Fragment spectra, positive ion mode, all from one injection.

{"id": "F1", "precursor": 572.3364, "msms": [[89.0580,43.5],[133.0870,43.8],[177.1152,22.3,"C11H15NO+•"],[215.1283,100.0,"C11H19O4+"],[303.1810,23.2,"C15H27O6+"],[391.2352,13.1,"C22H33NO5+•"],[552.3013,16.5],[563.8338,13.9],[569.2991,24.9],[569.8014,12.4]]}
Annotation: Tentatively [N-]=[N+]=NCCOCCOCCOCCOCCOCCOCCOCCOCCOCCOCCOCCO (C24H49N3O12, [M+H]+). This scan alone may not settle the call. Retention time: 3.9 min.
Structure candidates for C24H49N3O12 [M+H]+, most likely first: [N-]=[N+]=NCCOCCOCCOCCOCCOCCOCCOCCOCCOCCOCCOCCO 68%; something else 32%

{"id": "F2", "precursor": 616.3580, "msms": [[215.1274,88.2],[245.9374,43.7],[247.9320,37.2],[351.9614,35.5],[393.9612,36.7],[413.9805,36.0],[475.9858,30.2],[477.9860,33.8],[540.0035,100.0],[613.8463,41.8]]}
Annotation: No confident match or formula. Retention time: 4.0 min.

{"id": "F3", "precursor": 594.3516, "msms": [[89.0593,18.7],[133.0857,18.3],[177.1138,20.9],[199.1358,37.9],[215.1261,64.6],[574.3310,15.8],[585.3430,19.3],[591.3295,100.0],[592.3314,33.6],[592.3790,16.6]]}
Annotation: Fragments with one fitting formula: 133.0857 C6H13O3+, 89.0593 C4H9O2+. Commonly read as 133.0857 (polyethylene glycol unit), 89.0593 (polyethylene glycol unit), though other structures fit. Retention time: 4.0 min.
